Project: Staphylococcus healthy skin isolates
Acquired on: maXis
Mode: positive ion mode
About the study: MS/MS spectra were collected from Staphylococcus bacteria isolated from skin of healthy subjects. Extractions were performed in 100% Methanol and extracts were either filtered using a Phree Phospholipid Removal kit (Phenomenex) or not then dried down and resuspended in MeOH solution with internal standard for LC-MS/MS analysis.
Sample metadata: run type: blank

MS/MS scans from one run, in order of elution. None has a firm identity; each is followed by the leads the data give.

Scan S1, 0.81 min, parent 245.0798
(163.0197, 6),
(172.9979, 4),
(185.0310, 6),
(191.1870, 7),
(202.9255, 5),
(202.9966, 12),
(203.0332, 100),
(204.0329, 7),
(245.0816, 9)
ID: Ion formula probably C14H13O4+. (p = 0.52).
Annotated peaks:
- 245.0816 precursor
- 203.0332 C11H7O4+ (C3H6 lost)

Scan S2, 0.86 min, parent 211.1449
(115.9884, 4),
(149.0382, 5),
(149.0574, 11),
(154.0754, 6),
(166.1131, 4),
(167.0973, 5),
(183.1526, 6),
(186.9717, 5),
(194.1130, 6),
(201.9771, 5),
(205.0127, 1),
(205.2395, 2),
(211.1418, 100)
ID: Ion formula probably C11H19N2O2+. This scan alone may not settle the call.

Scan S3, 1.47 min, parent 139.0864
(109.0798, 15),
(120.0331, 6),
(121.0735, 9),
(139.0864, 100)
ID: C7H11N2O+; most likely C7H10N2O as [M+H]+. No structure assigned.

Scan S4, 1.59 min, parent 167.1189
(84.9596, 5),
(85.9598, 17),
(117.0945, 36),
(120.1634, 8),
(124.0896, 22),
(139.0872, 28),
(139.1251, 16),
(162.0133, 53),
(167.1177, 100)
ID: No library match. No formula scored well. Precursor loses CO to 139.1251, C2H4 to 139.0872.

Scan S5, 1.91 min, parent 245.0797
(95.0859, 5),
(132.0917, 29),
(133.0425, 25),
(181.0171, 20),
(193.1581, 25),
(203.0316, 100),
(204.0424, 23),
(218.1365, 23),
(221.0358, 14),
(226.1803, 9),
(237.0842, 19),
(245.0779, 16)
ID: Ion formula probably C14H13O4+. This scan alone may not settle the call.

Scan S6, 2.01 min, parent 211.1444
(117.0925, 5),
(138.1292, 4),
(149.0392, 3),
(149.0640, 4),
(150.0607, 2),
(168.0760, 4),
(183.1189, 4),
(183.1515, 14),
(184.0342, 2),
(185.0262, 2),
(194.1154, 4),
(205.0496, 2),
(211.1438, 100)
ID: Ion formula probably C11H19N2O2+. This scan alone may not settle the call.

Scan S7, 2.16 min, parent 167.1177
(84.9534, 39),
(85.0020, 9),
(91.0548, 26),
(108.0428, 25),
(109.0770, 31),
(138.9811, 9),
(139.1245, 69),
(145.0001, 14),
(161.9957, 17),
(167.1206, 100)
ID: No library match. No formula scored well. Fragments with one fitting formula: 139.1245 C8H15N2+, 109.0770 C6H9N2+.

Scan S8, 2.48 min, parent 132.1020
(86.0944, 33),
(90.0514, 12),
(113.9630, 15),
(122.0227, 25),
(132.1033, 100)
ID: Composition C6H14NO2+; not identified further. This scan alone may not settle the call.

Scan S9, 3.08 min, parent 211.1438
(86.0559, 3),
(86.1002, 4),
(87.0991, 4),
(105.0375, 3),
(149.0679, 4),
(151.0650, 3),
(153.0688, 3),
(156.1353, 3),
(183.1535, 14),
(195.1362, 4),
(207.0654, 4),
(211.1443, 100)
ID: Ion formula probably C11H19N2O2+. This scan alone may not settle the call.

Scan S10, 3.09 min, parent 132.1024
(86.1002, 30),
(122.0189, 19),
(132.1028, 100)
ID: Composition C6H14NO2+; not identified further. This scan alone may not settle the call.

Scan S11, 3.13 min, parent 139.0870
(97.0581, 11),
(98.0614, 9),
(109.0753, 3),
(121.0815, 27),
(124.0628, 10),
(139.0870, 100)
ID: Ion formula probably C7H11N2O+.

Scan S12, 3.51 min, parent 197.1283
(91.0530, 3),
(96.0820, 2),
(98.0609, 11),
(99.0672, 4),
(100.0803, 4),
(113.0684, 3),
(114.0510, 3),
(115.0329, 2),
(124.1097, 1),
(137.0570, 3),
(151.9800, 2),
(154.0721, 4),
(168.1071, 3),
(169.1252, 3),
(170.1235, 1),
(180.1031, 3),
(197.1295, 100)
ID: C10H17N2O2+; most likely C10H16N2O2 as [M+H]+. No structure assigned. (p = 0.73).
Annotated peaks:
- 197.1295 precursor
- 180.1031 C10H14NO2+ (NH3 lost)
- 98.0609 C5H8NO+ (C5H9NO lost)
- 96.0820 C6H10N+ (C4H7NO2 lost)
- 91.0530 C7H7+ (C3H10N2O2 lost)

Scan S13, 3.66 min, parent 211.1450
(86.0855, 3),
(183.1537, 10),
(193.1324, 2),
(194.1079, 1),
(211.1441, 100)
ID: Ion formula probably C11H19N2O2+.

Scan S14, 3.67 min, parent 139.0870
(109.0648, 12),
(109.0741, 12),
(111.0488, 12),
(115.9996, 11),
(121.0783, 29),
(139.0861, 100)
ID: Composition C7H11N2O+; not identified further. This scan alone may not settle the call.

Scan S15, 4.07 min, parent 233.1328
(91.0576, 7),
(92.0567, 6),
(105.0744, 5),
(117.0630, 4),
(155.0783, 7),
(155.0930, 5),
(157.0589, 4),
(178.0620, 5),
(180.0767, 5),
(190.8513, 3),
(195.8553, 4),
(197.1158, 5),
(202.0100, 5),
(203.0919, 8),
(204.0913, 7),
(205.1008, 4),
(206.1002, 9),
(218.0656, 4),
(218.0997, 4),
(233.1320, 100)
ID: Ion formula probably C18H17+. This scan alone may not settle the call.
